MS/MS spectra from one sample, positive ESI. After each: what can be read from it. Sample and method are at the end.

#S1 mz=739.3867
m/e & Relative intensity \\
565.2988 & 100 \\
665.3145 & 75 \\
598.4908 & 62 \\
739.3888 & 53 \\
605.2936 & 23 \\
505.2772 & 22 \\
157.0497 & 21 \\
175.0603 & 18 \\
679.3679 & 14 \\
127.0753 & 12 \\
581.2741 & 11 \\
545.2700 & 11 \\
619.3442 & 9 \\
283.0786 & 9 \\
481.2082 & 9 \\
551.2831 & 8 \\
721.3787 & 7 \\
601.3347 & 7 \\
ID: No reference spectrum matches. Formula: undetermined. Precursor loses C2H4O2 to 679.3679. RT = 7.9 min

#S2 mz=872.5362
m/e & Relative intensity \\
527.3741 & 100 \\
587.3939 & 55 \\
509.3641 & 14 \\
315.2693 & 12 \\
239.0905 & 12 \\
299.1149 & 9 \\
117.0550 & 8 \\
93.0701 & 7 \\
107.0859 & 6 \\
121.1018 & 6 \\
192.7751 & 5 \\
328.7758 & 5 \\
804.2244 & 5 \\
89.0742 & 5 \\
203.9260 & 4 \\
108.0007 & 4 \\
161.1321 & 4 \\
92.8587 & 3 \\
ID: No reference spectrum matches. Formula: undetermined. Low-mass fragments fit 121.1018 C9H13+, 117.0550 C5H9O3+, 107.0859 C8H11+, 93.0701 C7H9+. RT = 7.9 min

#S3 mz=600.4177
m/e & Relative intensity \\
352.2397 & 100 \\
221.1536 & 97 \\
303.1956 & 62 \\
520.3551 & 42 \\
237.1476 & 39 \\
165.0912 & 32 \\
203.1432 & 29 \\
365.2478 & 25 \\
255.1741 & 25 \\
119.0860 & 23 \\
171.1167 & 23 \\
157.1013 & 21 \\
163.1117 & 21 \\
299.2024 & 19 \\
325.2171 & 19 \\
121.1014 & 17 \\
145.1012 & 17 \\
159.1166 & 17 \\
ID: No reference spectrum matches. Candidate ion formulas, none certain: C36H59NO4P+ (100% of fragment height). Low-mass fragments fit 171.1167 C13H15+, 159.1166 C12H15+, 157.1013 C12H13+, 145.1012 C11H13+, 121.1014 C9H13+, 119.0860 C9H11+. RT = 8.0 min

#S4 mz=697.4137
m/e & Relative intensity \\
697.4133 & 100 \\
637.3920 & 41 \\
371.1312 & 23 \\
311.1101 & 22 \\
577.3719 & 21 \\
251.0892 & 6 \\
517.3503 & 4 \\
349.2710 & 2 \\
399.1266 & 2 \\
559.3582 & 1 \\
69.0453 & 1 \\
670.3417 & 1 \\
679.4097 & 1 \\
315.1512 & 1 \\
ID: Tentative composition C35H62NaO12+. Estimated probability 0.70. RT = 8.0 min.
Peak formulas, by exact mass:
  251.0892 C11H16NaO5+
  311.1101 C13H20NaO7+
  349.2710 C20H38NaO3+
  371.1312 C15H24NaO9+
  399.1266 C16H24NaO10+
  517.3503 C29H50NaO6+
  637.3920 C33H58NaO10+
  697.4133 precursor

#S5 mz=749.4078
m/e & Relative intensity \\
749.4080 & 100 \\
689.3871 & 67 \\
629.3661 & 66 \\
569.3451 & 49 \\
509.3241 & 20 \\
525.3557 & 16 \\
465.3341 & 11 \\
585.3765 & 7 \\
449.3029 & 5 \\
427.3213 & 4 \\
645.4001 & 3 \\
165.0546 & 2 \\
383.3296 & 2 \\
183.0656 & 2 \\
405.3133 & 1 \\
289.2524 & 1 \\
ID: C38H62NaO13+; most likely C38H62O13 as [M+Na]+. No structure assigned. Estimated probability 0.86. RT = 8.0 min.
Peak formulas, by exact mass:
  427.3213 C28H43O3+
  449.3029 C28H42NaO3+
  465.3341 C29H46NaO3+
  509.3241 C30H46NaO5+
  569.3451 C32H50NaO7+
  689.3871 C36H58NaO11+
  749.4080 precursor

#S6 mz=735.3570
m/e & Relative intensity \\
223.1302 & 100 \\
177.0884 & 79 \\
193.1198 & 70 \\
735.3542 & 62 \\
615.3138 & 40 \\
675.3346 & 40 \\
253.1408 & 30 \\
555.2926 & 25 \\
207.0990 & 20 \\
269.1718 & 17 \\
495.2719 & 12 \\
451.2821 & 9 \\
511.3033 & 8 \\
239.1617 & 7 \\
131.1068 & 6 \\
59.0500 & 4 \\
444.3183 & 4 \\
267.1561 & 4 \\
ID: C36H56NaO14+; most likely C36H56O14 as [M+Na]+. No structure assigned. Estimated probability 0.79. RT = 7.9 min.
Peak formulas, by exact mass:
  59.0500 C3H7O+
  131.1068 C7H15O2+
  177.0884 C9H14NaO2+
  193.1198 C10H18NaO2+
  207.0990 C10H16NaO3+
  223.1302 C11H20NaO3+
  239.1617 C12H24NaO3+
  253.1408 C12H22NaO4+
  269.1718 C13H26NaO4+
  451.2821 C27H40NaO4+
  495.2719 C28H40NaO6+
  555.2926 C30H44NaO8+
  675.3346 C34H52NaO12+
  735.3542 precursor

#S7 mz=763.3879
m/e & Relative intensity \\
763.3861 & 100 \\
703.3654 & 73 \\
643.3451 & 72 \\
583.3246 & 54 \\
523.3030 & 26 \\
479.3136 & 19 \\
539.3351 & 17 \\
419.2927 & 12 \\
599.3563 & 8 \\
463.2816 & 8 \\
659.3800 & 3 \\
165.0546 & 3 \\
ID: C38H60NaO14+; most likely C38H60O14 as [M+Na]+. No structure assigned. Estimated probability 0.75. RT = 8.1 min.
Peak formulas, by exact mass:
  165.0546 C9H9O3+
  463.2816 C28H40NaO4+
  523.3030 C30H44NaO6+
  583.3246 C32H48NaO8+
  703.3654 C36H56NaO12+
  763.3861 precursor

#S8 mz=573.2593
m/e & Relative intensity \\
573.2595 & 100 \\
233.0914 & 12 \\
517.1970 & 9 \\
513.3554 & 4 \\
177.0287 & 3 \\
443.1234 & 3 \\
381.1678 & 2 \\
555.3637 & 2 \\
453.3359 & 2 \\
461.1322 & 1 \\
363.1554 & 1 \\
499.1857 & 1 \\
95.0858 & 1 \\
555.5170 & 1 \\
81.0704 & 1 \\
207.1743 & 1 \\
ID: C29H43NaO8P+; most likely C29H43O8P as [M+Na]+. No structure assigned. This ion alone may not settle the call. Estimated probability 0.84. RT = 8.1 min.
Peak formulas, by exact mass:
  81.0704 C6H9+
  95.0858 C7H11+
  177.0287 C4H11NaO4P+
  207.1743 C14H23O+
  233.0914 C8H19NaO4P+
  443.1234 C21H25NaO7P+
  461.1322 C21H27NaO8P+
  499.1857 C25H33NaO7P+
  517.1970 C25H35NaO8P+
  573.2595 precursor

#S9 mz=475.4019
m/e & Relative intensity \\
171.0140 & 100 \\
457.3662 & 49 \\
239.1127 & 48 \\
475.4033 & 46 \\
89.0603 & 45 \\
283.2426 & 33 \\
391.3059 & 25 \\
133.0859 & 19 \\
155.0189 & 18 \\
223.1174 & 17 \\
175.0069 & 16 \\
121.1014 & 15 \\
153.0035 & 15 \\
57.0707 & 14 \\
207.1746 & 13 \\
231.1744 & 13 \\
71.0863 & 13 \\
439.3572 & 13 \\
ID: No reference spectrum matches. Formula: undetermined. Low-mass fragments fit 121.1014 C9H13+, 89.0603 C4H9O2+, 71.0863 C5H11+, 57.0707 C4H9+. Commonly read as 89.0603 (polyethylene glycol unit), though other structures fit. RT = 7.9 min

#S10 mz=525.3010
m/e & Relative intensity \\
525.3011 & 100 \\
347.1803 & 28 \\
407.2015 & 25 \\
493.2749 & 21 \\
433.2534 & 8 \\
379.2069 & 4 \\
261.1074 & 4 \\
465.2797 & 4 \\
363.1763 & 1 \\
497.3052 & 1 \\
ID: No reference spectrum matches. Candidate ion formulas, none certain: C35H41O4+ (93% of fragment height). If C35H41O4+: fragment formulas: 493.2749 C34H37O3+, 465.2797 C33H37O2+, 433.2534 C32H33O+, 407.2015 C29H27O2+, 379.2069 C28H27O+, 363.1763 C27H23O+, 347.1803 C27H23+. Precursor loses CH4O to 493.2749, C2H4O2 to 465.2797. RT = 7.9 min

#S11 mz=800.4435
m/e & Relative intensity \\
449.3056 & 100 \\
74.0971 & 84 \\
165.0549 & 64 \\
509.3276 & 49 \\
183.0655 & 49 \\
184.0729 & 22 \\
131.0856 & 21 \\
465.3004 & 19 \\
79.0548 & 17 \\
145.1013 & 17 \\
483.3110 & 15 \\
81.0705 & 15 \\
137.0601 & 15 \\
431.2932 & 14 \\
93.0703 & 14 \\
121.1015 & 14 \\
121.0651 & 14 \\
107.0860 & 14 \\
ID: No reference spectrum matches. Formula: undetermined. Low-mass fragments fit 145.1013 C11H13+, 131.0856 C10H11+, 121.1015 C9H13+, 121.0651 C8H9O+, 107.0860 C8H11+, 93.0703 C7H9+, 81.0705 C6H9+, 79.0548 C6H7+, 74.0971 C4H12N+. RT = 8.0 min

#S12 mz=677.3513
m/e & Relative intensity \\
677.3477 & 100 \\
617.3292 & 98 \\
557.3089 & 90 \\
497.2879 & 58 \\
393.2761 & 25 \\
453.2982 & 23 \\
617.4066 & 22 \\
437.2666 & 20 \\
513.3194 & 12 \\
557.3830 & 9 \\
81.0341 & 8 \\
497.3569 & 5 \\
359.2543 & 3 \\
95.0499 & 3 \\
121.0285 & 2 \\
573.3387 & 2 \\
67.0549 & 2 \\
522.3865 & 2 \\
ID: Tentative composition C34H54NaO12+. Estimated probability 0.84. RT = 8.1 min.
Peak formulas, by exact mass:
  81.0341 C5H5O+
  393.2761 C25H38NaO2+
  437.2666 C26H38NaO4+
  497.2879 C28H42NaO6+
  617.3292 C32H50NaO10+
  677.3477 precursor

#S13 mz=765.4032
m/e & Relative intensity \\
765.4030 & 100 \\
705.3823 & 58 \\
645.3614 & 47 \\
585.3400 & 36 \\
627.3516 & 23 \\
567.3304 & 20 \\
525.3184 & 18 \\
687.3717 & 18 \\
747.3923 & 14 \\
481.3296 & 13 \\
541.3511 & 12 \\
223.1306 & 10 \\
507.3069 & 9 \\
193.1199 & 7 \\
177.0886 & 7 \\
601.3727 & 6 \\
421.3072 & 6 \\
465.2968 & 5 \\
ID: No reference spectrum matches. Formula: undetermined. Precursor loses H2O to 747.3923, C2H4O2 to 705.3823, C6H12O6 to 585.3400. RT = 8.1 min

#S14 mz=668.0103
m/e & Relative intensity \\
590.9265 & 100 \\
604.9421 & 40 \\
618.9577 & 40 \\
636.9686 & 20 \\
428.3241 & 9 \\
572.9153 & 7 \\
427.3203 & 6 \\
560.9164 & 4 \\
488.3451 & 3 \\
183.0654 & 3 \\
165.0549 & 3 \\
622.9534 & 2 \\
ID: Reads as inorganic or metal-containing ion. Estimated probability 0.80. RT = 8.0 min

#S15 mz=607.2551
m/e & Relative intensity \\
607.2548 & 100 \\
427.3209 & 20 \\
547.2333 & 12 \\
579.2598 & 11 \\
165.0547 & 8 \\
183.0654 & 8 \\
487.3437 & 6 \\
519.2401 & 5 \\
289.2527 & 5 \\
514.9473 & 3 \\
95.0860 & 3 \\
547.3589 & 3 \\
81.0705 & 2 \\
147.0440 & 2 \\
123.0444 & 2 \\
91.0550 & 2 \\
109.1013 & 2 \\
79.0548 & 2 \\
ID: C35H35N4O6+; most likely C35H34N4O6 as [M+H]+. No structure assigned. A better scan would help confirm this. Estimated probability 0.72. RT = 8.0 min.
Peak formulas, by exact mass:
  79.0548 C6H7+
  81.0705 C6H9+
  91.0550 C7H7+
  95.0860 C7H11+
  109.1013 C8H13+
  123.0444 C7H7O2+
  147.0440 C9H7O2+
  165.0547 C9H9O3+
  183.0654 C9H11O4+
  519.2401 C32H31N4O3+
  547.2333 C33H31N4O4+
  579.2598 C34H35N4O5+
  607.2548 precursor

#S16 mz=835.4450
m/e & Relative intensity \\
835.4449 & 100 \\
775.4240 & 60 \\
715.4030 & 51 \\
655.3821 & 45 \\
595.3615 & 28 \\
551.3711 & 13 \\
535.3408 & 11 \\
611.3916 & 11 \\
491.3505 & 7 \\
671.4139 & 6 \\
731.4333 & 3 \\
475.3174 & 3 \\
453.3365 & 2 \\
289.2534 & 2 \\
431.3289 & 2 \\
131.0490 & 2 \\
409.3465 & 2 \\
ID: C42H68NaO15+; most likely C42H68O15 as [M+Na]+. No structure assigned. Estimated probability 0.87. RT = 8.1 min.
Peak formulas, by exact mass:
  475.3174 C30H44NaO3+
  535.3408 C32H48NaO5+
  595.3615 C34H52NaO7+
  655.3821 C36H56NaO9+
  775.4240 C40H64NaO13+
  835.4449 precursor

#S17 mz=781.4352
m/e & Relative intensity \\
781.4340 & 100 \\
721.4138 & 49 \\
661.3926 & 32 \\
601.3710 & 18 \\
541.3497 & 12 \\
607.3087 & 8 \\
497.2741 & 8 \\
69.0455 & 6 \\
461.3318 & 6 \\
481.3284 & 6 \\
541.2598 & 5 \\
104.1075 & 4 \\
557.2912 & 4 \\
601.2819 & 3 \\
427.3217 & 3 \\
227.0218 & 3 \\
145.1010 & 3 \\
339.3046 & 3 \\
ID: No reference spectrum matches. Formula: undetermined. Precursor loses C2H4O2 to 721.4138, C6H12O6 to 601.3710. Low-mass fragments fit 145.1010 C11H13+, 104.1075 C5H14NO+, 69.0455 C3H5N2+. RT = 8.0 min

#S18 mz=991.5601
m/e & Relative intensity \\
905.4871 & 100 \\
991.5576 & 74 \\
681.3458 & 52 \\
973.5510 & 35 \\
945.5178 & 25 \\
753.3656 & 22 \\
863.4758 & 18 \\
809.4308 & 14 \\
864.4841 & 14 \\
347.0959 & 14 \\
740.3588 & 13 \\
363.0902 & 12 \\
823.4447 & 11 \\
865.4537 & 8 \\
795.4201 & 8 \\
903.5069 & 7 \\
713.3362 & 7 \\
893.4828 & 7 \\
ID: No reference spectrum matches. Formula: undetermined. Precursor loses H2O to 973.5510, C2H6O to 945.5178. RT = 8.1 min

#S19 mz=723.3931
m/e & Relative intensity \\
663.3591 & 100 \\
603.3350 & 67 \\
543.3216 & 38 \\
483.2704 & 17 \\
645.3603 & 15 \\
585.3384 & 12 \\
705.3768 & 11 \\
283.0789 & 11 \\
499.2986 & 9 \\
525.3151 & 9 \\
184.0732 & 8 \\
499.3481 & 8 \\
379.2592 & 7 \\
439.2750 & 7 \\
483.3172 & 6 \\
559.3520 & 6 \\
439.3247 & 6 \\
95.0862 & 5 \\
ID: Tentative composition C36H60NaO13+. A better scan would help confirm this. RT = 7.9 min

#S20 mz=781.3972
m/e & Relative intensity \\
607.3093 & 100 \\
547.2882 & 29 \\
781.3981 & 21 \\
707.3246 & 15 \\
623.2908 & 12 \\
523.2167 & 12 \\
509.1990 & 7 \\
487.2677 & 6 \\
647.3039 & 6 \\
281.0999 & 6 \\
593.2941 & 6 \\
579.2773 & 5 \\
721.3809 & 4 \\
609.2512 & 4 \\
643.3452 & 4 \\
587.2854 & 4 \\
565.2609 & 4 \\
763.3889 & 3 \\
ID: Tentative composition C38H62NaO15+. This ion alone may not settle the call. Estimated probability 0.75. RT = 8.0 min.
Peak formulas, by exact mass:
  281.0999 C12H18NaO6+
  509.1990 C23H34NaO11+
  579.2773 C28H44NaO11+
  609.2512 C28H42NaO13+
  647.3039 C32H48NaO12+
  707.3246 C34H52NaO14+
  781.3981 precursor

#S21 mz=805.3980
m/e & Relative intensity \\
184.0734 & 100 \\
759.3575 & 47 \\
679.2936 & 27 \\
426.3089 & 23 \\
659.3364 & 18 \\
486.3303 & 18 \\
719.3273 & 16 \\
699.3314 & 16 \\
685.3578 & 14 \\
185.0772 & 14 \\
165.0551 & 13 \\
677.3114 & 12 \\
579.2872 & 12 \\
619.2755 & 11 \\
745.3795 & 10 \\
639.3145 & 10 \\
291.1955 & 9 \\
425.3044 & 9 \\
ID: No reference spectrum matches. Formula: undetermined. Precursor loses C2H6O to 759.3575, C2H4O2 to 745.3795. RT = 8.0 min

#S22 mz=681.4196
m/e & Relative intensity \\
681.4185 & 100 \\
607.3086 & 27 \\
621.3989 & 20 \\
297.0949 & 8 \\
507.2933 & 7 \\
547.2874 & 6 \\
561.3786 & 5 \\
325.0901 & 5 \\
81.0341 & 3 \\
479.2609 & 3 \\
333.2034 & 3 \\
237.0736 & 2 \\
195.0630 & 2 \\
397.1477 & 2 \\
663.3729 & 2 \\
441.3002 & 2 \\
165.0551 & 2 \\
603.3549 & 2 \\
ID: Tentative composition C32H66KO12+. This ion alone may not settle the call. Estimated probability 0.72. RT = 8.1 min.
Peak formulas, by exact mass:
  81.0341 C5H5O+
  165.0551 C9H9O3+
  325.0901 C10H22KO9+
  397.1477 C14H30KO10+
  441.3002 C23H46KO5+
  479.2609 C21H44KO9+
  507.2933 C23H48KO9+
  561.3786 C28H58KO8+
  621.3989 C30H62KO10+
  681.4185 precursor

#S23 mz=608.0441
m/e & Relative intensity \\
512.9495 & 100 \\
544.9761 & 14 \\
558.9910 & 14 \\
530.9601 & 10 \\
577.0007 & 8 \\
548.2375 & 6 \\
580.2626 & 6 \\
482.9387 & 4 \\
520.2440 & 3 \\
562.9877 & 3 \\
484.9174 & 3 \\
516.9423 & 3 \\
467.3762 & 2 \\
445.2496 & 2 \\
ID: Reads as inorganic or metal-containing ion. Estimated probability 0.80. RT = 7.9 min

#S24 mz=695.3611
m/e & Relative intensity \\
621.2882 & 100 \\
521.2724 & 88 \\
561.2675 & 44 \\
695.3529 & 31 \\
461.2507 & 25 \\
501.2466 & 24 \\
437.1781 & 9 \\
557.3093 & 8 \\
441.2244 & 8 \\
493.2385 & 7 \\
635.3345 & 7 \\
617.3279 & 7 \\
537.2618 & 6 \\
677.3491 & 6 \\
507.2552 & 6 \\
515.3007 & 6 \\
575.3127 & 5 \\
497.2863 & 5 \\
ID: Tentative composition C34H56NaO13+. This ion alone may not settle the call. Estimated probability 0.76. RT = 8.0 min.
Peak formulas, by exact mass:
  437.1781 C20H30NaO9+
  441.2244 C24H34NaO6+
  461.2507 C24H38NaO7+
  497.2863 C28H42NaO6+
  501.2466 C26H38NaO8+
  507.2552 C25H40NaO9+
  515.3007 C28H44NaO7+
  561.2675 C28H42NaO10+
  617.3279 C32H50NaO10+
  621.2882 C30H46NaO12+
  677.3491 C34H54NaO12+

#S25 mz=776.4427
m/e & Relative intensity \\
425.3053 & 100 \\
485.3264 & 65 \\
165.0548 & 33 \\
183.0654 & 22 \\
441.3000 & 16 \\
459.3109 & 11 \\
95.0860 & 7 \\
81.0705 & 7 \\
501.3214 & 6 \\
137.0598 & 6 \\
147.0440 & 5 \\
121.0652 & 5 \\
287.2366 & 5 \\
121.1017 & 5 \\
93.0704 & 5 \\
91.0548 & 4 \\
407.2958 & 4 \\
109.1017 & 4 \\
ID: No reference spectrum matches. Formula: undetermined. Low-mass fragments fit 121.0652 C8H9O+, 95.0860 C7H11+, 81.0705 C6H9+. RT = 8.0 min

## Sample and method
Sample origin: Betula populifolia
Mass spectrometer: Orbitrap Fusion
Material: stem
Setting: botanical garden, adult live plants
Study: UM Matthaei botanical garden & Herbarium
